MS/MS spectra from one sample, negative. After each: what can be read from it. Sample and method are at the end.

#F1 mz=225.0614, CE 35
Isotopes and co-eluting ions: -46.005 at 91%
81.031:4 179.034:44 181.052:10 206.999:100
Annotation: Tentative composition C7H13O8-. Some main peaks are unassigned, so the spectrum may be mixed. Observed at 69.4 min.

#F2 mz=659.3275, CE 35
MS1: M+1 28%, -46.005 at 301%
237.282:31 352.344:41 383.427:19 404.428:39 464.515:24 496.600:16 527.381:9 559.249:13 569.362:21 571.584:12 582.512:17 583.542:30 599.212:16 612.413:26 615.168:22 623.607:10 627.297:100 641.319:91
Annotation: Tentative composition C32H51O14-. Another ion of the same compound would help confirm this. Some main peaks are unassigned, so the spectrum may be mixed. Observed at 69.6 min.

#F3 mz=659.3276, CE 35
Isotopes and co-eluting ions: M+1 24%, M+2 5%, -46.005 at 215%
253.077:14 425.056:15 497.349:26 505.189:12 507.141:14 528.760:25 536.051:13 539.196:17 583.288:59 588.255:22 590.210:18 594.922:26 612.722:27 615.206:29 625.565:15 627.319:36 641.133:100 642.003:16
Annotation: Tentative composition C32H51O14-. Another ion of the same compound would help confirm this. Some main peaks are unassigned, so the spectrum may be mixed. Observed at 69.6 min.

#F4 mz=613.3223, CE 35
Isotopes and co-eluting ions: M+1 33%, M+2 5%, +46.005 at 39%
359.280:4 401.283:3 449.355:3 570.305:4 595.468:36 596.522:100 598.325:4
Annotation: The ion is C31H49O12-. This scan alone may not settle the call. Some main peaks are unassigned, so the spectrum may be mixed. Observed at 69.7 min.

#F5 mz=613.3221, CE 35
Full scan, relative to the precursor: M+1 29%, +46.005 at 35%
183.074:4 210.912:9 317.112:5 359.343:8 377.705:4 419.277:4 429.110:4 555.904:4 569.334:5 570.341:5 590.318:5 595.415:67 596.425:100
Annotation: The ion is C31H49O12-. This scan alone may not settle the call. Some main peaks are unassigned, so the spectrum may be mixed. Observed at 69.8 min.

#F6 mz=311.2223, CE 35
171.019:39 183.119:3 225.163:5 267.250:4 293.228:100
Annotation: Tentative composition C18H31O4-. Some main peaks are unassigned, so the spectrum may be mixed. Observed at 69.9 min.

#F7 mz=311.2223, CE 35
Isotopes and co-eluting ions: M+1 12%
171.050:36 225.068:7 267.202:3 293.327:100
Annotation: Tentative composition C18H31O4-. Some main peaks are unassigned, so the spectrum may be mixed. Observed at 69.9 min.

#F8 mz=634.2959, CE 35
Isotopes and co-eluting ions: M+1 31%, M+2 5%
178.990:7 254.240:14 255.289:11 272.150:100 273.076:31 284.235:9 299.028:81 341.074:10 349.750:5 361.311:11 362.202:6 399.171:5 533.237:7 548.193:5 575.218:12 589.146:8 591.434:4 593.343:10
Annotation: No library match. Ranked ion formulas (unconfirmed): C35H44N3O6S- 0.18; C36H45NO7P- 0.16. Observed at 69.9 min.

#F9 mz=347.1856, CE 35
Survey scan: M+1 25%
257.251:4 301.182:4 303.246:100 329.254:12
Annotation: Tentative composition C20H27O5-. Some main peaks are unassigned, so the spectrum may be mixed. Observed at 69.9 min.

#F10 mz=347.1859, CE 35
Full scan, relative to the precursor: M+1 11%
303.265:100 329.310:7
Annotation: Tentative composition C20H27O5-. This scan alone may not settle the call. Some main peaks are unassigned, so the spectrum may be mixed. Observed at 70.0 min.

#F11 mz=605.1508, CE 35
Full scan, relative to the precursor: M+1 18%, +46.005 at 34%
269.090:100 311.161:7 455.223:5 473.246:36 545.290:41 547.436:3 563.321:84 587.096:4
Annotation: Tentative composition C28H29O15-. This scan alone may not settle the call. Some main peaks are unassigned, so the spectrum may be mixed. Observed at 70.0 min.

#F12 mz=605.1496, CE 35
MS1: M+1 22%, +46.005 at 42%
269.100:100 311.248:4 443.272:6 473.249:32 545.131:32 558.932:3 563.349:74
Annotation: The ion is C28H29O15-. This scan alone may not settle the call. Observed at 70.0 min.

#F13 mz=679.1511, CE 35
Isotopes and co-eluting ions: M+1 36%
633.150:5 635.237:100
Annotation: Tentative composition C30H31O18-. Some main peaks are unassigned, so the spectrum may be mixed. Observed at 70.1 min.

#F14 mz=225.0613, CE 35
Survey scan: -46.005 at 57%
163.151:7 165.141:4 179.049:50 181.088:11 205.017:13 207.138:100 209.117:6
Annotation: Tentative composition C7H13O8-. Another ion of the same compound would help confirm this. Some main peaks are unassigned, so the spectrum may be mixed. Observed at 70.1 min.

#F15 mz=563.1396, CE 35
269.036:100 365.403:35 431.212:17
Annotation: The ion is C26H27O14-. Some main peaks are unassigned, so the spectrum may be mixed. The spectrum may be mixed. Observed at 70.1 min.

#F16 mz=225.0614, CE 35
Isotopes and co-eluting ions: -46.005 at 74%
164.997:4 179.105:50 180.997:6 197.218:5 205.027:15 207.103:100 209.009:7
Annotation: Tentative composition C7H13O8-. Another ion of the same compound would help confirm this. Some main peaks are unassigned, so the spectrum may be mixed. Observed at 70.2 min.

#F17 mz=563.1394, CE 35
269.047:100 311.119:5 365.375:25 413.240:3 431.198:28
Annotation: The ion is C26H27O14-. This scan alone may not settle the call. The spectrum may be mixed. Observed at 70.2 min.

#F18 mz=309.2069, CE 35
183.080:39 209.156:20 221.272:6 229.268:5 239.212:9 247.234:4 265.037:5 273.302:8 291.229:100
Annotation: Tentative composition C18H29O4-. Some main peaks are unassigned, so the spectrum may be mixed. Observed at 70.3 min.

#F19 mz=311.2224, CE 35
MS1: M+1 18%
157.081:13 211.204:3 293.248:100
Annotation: Tentative composition C18H31O4-. This scan alone may not settle the call. Some main peaks are unassigned, so the spectrum may be mixed. Observed at 70.4 min.

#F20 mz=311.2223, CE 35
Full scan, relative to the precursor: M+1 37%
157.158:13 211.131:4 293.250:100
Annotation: Tentative composition C18H31O4-. This scan alone may not settle the call. Some main peaks are unassigned, so the spectrum may be mixed. Observed at 70.5 min.

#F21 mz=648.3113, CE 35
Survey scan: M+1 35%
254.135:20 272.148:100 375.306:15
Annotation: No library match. Ranked ion formulas (unconfirmed): C36H46N3O6S- 0.09. Observed at 70.5 min.

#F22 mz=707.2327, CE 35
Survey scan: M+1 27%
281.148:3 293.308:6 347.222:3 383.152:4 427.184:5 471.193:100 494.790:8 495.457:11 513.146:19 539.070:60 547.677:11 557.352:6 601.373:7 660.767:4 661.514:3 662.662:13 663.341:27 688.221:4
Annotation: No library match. Ranked ion formulas (unconfirmed): C29H43N2O16S- 0.17. Observed at 70.6 min.

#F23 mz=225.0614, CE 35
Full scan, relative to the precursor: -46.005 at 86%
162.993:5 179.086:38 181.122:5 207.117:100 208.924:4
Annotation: Tentative composition C7H13O8-. Another ion of the same compound would help confirm this. Some main peaks are unassigned, so the spectrum may be mixed. Observed at 70.8 min.

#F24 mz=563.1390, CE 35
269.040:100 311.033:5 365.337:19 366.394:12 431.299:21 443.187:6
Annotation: C26H27O14-; most likely C26H28O14 as [M-H]-. No structure assigned. This scan alone may not settle the call. The spectrum may be mixed. Observed at 70.8 min.
Candidates for C26H28O14 [M-H]-, with the chance of each: Apiin, O=c1cc(-c2ccc(O)cc2)oc2cc(OC3OC(CO)C(O)C(O)C3OC3OCC(O)(CO)C3O)cc(O)c12: 16%; something else: 84%

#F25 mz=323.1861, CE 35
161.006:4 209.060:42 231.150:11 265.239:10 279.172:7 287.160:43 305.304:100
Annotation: Tentative composition C18H27O5-. Some main peaks are unassigned, so the spectrum may be mixed. Observed at 70.8 min.

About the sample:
Listed for the study as a whole: Petroselinum crispum, blank sample
Instrument: LTQ-FT (Thermo Fisher Scientific)
Run details: organism: Petroselinum crispum; tissue: shoot; cultivar: Paramount; treatment: cultivation shelf grown, 34S labeled
Dataset: LC-MS analysis of parsley
Accession: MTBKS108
